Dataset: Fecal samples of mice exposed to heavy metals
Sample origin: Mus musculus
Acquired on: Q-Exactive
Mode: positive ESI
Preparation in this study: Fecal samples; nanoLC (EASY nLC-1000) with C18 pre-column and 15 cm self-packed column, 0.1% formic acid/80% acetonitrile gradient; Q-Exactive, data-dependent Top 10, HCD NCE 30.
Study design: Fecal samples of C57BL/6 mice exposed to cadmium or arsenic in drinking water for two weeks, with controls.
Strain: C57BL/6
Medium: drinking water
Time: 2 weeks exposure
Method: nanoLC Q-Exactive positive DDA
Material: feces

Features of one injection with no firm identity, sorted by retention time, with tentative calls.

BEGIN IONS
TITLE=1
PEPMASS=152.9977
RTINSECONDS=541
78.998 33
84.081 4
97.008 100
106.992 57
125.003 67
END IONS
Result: Reads as metal adduct ion. Estimated probability 0.77.

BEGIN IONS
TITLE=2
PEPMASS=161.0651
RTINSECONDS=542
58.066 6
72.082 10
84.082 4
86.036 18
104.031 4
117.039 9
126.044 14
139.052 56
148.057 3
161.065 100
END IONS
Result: No annotation.

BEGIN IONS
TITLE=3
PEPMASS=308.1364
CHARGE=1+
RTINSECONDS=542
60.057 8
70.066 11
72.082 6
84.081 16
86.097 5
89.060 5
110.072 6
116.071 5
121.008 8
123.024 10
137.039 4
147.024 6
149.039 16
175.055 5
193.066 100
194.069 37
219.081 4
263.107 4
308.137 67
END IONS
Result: Low-mass fragments fit 110.072 C5H8N3+, 89.060 C4H9O2+, 86.097 C5H12N+, 84.081 C5H10N+, 72.082 C4H10N+, 70.066 C4H8N+.

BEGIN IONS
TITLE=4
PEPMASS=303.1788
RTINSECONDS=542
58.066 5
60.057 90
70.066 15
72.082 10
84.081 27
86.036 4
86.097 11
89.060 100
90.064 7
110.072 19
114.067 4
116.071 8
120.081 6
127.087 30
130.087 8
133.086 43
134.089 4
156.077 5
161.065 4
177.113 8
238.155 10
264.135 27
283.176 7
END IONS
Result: Low-mass fragments fit 127.087 C6H11N2O+, 120.081 C8H10N+, 116.071 C5H10NO2+, 110.072 C5H8N3+, 89.060 C4H9O2+, 86.097 C5H12N+, 84.081 C5H10N+, 72.082 C4H10N+, 70.066 C4H8N+, 58.066 C3H8N+. Candidate ion formulas, none certain: C11H23N6O4+, score 0.44.

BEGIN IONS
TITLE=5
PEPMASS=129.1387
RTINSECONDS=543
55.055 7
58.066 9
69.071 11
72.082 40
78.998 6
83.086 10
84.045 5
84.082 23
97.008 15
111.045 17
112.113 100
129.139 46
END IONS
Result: C7H17N2+; most likely C7H16N2 as [M+H]+. No structure assigned. Estimated probability 0.88.
Fragment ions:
- 55.055 C4H7+
- 58.066 C3H8N+
- 69.071 C5H9+
- 72.082 C4H10N+
- 83.086 C6H11+
- 84.082 C5H10N+
- 112.113 C7H14N+
- 129.139 C7H17N2+ precursor

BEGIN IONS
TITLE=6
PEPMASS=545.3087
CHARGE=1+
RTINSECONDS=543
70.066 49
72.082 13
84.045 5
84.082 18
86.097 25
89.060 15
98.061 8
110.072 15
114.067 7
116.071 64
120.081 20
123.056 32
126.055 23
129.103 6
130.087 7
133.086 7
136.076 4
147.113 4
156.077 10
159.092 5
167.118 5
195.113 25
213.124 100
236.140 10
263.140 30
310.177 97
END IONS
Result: Ion formula probably C27H41N6O6+. Estimated probability 0.64.
Fragment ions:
- 70.066 C4H8N+
- 72.082 C4H10N+
- 84.045 C4H6NO+
- 84.082 C5H10N+
- 86.097 C5H12N+
- 98.061 C5H8NO+
- 110.072 C5H8N3+
- 114.067 C4H8N3O+
- 116.071 C5H10NO2+
- 120.081 C8H10N+
- 123.056 C6H7N2O+
- 126.055 C6H8NO2+
- 129.103 C6H13N2O+
- 130.087 C6H12NO2+
- 136.076 C8H10NO+
- 147.113 C6H15N2O2+
- 156.077 C6H10N3O2+
- 159.092 C10H11N2+
- 167.118 C9H15N2O+
- 195.113 C10H15N2O2+
- 213.124 C10H17N2O3+
- 236.140 C12H18N3O2+
- 263.140 C14H19N2O3+
- 310.177 C15H24N3O4+

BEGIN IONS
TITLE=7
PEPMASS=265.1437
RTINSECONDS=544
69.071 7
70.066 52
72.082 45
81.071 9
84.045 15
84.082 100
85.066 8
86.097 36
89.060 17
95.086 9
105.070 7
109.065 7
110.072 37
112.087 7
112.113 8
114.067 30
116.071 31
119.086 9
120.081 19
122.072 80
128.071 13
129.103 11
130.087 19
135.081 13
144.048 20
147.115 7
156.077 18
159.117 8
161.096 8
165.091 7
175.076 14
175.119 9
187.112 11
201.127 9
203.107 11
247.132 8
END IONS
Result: Low-mass fragments fit 159.117 C12H15+, 135.081 C9H11O+, 130.087 C6H12NO2+, 129.103 C6H13N2O+, 128.071 C6H10NO2+, 122.072 C6H8N3+, 120.081 C8H10N+, 119.086 C9H11+, 116.071 C5H10NO2+, 114.067 C4H8N3O+, 112.113 C7H14N+, 112.087 C5H10N3+, 110.072 C5H8N3+, 109.065 C7H9O+, 105.070 C8H9+, 95.086 C7H11+, 89.060 C4H9O2+, 86.097 C5H12N+, 85.066 C5H9O+, 84.082 C5H10N+, 84.045 C4H6NO+, 81.071 C6H9+, 72.082 C4H10N+, 70.066 C4H8N+, 69.071 C5H9+.

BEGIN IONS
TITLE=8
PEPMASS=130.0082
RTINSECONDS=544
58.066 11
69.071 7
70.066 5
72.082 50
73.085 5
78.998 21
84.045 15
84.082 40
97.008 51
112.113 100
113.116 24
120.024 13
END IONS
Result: Unassigned.
